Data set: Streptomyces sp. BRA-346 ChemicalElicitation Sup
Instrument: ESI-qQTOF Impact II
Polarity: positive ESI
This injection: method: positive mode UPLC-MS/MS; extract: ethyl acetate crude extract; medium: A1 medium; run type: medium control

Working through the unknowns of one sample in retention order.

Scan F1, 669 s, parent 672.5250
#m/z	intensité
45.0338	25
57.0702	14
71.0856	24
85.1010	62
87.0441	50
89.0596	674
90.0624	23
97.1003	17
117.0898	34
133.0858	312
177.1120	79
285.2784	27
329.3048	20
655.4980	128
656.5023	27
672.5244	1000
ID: Likely formula C34H70O11 ([M+NH4]+, ion C34H74NO11+). Estimated probability 0.88.
Candidates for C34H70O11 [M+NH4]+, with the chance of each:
- CCCCCCCCCCCCCCOCCOCCOCCOCCOCCOCCOCCOCCOCCOCCO 0.28
- CCCCCCCCCCCCC(C)OCCOCCOCCOCCOCCOCCOCCOCCOCCOCCO (in silico) 0.05
- other 0.67
Peak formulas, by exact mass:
- 85.1010 = C6H13+
- 87.0441 = C4H7O2+
- 89.0596 = C4H9O2+
- 117.0898 = C6H13O2+
- 133.0858 = C6H13O3+
- 177.1120 = C8H17O4+
- 285.2784 = C18H37O2+
- 655.4980 = C34H71O11+ (loss of NH3)
- 672.5244 = C34H74NO11+ (precursor)

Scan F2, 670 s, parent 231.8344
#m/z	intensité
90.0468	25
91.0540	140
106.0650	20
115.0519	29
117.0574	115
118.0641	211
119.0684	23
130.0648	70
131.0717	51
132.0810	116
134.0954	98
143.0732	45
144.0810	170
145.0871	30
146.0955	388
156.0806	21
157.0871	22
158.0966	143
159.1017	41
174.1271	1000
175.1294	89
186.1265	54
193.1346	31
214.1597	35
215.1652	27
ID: Not annotated.

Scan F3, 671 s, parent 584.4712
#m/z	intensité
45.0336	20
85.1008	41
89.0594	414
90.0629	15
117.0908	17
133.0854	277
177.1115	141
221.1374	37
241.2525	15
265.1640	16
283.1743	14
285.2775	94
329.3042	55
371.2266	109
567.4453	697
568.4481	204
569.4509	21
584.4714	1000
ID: Tentatively CCCCCCCCCCCCCCOCCOCCOCCOCCOCCOCCOCCOCCO or a related isomer (C30H62O9, [M+NH4]+). Class: Organooxygen compounds. Estimated probability 0.51.
Candidates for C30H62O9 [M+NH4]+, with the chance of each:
- CCCCCCCCCCCCCCOCCOCCOCCOCCOCCOCCOCCOCCO 0.51
- other 0.49
Peak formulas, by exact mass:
- 85.1008 = C6H13+
- 89.0594 = C4H9O2+
- 133.0854 = C6H13O3+
- 177.1115 = C8H17O4+
- 221.1374 = C10H21O5+
- 285.2775 = C18H37O2+
- 371.2266 = C16H35O9+
- 567.4453 = C30H63O9+ (loss of NH3)
- 584.4714 = C30H66NO9+ (precursor)

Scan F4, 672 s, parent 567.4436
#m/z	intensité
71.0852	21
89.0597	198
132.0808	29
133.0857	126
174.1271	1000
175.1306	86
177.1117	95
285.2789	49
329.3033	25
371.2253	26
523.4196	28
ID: Tentative composition C30H63O9+. Another ion of the same compound would help confirm this. Some main peaks are unassigned, so the spectrum may be mixed.

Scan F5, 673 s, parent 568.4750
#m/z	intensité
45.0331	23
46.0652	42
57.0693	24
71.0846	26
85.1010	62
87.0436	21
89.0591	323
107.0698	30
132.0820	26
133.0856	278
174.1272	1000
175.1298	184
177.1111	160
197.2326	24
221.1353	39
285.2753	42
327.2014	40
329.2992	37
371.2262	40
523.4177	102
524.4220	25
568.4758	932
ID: Tentative composition C30H66NO8+. The call may need more than this one scan. Estimated probability 0.54.
Peak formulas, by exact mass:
- 85.1010 = C6H13+
- 174.1272 = C12H16N+
- 523.4177 = C28H59O8+ (loss of C2H7N)
- 568.4758 = C30H66NO8+ (precursor)

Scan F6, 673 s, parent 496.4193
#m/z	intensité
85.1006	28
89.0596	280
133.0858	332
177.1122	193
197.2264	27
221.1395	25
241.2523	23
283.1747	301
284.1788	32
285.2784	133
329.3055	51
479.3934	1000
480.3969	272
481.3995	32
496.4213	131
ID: Tentatively 3,6,9,12,15,18-Hexaoxadotriacontan-1-ol, CCCCCCCCCCCCCCOCCOCCOCCOCCOCCOCCO or a related isomer (C26H54O7, [M+NH4]+). Estimated probability 0.67.
Candidates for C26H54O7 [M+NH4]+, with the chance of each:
- 3,6,9,12,15,18-Hexaoxadotriacontan-1-ol, CCCCCCCCCCCCCCOCCOCCOCCOCCOCCOCCO 0.67
- other 0.33
Peak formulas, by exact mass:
- 283.1747 = C12H27O7+
- 479.3934 = C26H55O7+ (loss of NH3)
- 496.4213 = C26H58NO7+ (precursor)

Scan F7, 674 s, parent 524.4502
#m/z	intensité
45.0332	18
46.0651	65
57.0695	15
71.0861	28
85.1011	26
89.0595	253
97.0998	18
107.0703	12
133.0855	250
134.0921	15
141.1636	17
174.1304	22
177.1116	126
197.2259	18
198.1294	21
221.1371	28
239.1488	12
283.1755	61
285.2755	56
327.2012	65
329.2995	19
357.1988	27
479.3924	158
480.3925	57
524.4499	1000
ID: Tentative composition C28H62NO7+. Estimated probability 0.88.
Peak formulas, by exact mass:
- 45.0332 = C2H5O+
- 57.0695 = C4H9+
- 71.0861 = C5H11+
- 85.1011 = C6H13+
- 107.0703 = C4H11O3+
- 141.1636 = C10H21+
- 197.2259 = C14H29+
- 239.1488 = C10H23O6+
- 283.1755 = C12H27O7+
- 479.3924 = C26H55O7+ (loss of C2H7N)
- 524.4499 = C28H62NO7+ (precursor)

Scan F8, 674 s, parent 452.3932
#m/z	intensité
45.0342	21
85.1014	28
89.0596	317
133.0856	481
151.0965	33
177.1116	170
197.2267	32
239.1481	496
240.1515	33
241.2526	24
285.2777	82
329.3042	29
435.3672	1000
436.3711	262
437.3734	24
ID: Tentatively CCCCCCCCCCCCCCOCCOCCOCCOCCOCCO or a related isomer (C24H50O6, [M+NH4]+). Class: Organooxygen compounds. Estimated probability 0.66.
Candidates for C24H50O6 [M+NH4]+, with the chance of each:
- CCCCCCCCCCCCCCOCCOCCOCCOCCOCCO 0.66
- other 0.34
Peak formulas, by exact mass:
- 239.1481 = C10H23O6+
- 435.3672 = C24H51O6+ (loss of NH3)

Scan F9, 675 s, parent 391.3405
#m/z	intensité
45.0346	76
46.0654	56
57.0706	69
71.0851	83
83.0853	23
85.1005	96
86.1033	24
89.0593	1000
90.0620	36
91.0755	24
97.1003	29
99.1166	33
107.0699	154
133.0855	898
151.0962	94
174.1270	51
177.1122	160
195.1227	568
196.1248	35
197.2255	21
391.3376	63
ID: [M+H]+ of C22H46O5; probably 2-[2-[2-(2-tetradecoxyethoxy)ethoxy]ethoxy]ethanol, CCCCCCCCCCCCCCOCCOCCOCCOCCO or a near isomer. Class: Organooxygen compounds. Estimated probability 0.71.
Candidates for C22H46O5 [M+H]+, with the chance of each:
- 2-[2-[2-(2-tetradecoxyethoxy)ethoxy]ethoxy]ethanol, CCCCCCCCCCCCCCOCCOCCOCCOCCO 0.71
- other 0.29
Peak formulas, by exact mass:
- 57.0706 = C4H9+
- 71.0851 = C5H11+
- 85.1005 = C6H13+
- 107.0699 = C4H11O3+
- 151.0962 = C6H15O4+
- 195.1227 = C8H19O5+
- 391.3376 = C22H47O5+ (precursor)

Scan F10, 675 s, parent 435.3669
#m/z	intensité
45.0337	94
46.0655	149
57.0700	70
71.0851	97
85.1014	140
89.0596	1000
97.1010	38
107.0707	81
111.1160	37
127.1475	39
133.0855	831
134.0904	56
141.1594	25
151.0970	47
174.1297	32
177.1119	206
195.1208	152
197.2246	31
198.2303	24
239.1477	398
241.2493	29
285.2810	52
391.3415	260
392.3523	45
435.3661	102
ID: Tentatively CCCCCCCCCCCCCCOCCOCCOCCOCCOCCO or a related isomer (C24H50O6, [M+H]+). Estimated probability 0.50.
Candidates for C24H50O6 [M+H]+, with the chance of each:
- CCCCCCCCCCCCCCOCCOCCOCCOCCOCCO 0.50
- other 0.50
Peak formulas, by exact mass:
- 45.0337 = C2H5O+
- 57.0700 = C4H9+
- 71.0851 = C5H11+
- 85.1014 = C6H13+
- 107.0707 = C4H11O3+
- 151.0970 = C6H15O4+
- 239.1477 = C10H23O6+
- 391.3415 = C22H47O5+ (loss of C2H4O)
- 435.3661 = C24H51O6+ (precursor)

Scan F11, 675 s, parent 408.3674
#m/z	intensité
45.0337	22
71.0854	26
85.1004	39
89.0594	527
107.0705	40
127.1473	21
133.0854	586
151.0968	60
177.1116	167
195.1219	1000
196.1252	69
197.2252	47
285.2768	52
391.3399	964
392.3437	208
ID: Tentatively 2-[2-[2-(2-tetradecoxyethoxy)ethoxy]ethoxy]ethanol, CCCCCCCCCCCCCCOCCOCCOCCOCCO or a related isomer (C22H46O5, [M+NH4]+). Class: Organooxygen compounds. Estimated probability 0.68.
Candidates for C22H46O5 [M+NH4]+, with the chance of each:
- 2-[2-[2-(2-tetradecoxyethoxy)ethoxy]ethoxy]ethanol, CCCCCCCCCCCCCCOCCOCCOCCOCCO 0.68
- other 0.32
Peak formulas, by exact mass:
- 107.0705 = C4H11O3+
- 151.0968 = C6H15O4+
- 195.1219 = C8H19O5+
- 197.2252 = C14H29+
- 391.3399 = C22H47O5+ (loss of NH3)

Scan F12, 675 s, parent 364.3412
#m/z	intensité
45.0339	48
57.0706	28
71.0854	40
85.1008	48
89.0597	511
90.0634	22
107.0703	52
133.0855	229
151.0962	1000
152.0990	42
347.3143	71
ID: Tentatively 2-[2-(2-tetradecoxyethoxy)ethoxy]ethanol, CCCCCCCCCCCCCCOCCOCCOCCO or a related isomer (C20H42O4, [M+NH4]+). Estimated probability 0.60.
Candidates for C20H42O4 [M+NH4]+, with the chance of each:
- 2-[2-(2-tetradecoxyethoxy)ethoxy]ethanol, CCCCCCCCCCCCCCOCCOCCOCCO 0.60
- other 0.40
Peak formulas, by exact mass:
- 45.0339 = C2H5O+
- 71.0854 = C5H11+
- 85.1008 = C6H13+
- 107.0703 = C4H11O3+
- 151.0962 = C6H15O4+
- 347.3143 = C20H43O4+ (loss of NH3)

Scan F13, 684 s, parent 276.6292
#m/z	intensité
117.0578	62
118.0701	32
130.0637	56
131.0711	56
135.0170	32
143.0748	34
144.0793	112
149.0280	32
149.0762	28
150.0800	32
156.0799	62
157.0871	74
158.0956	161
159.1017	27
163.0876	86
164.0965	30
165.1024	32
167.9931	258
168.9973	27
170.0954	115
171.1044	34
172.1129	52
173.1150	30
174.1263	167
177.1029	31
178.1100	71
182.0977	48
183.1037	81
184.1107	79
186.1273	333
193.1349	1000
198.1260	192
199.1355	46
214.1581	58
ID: Unknown.

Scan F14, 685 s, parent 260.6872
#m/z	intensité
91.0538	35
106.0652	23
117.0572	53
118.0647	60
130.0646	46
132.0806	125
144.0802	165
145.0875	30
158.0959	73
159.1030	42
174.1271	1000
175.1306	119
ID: Unknown.

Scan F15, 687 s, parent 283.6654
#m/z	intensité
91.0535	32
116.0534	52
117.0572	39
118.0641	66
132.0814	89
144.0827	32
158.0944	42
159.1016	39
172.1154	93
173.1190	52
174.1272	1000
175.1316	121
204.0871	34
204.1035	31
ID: Unknown.

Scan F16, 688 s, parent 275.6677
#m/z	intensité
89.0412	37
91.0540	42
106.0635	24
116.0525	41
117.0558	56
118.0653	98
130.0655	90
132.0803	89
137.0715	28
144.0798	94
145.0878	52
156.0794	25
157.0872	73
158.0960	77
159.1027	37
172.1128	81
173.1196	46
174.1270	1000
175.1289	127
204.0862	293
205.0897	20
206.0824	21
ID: No confident match or formula.
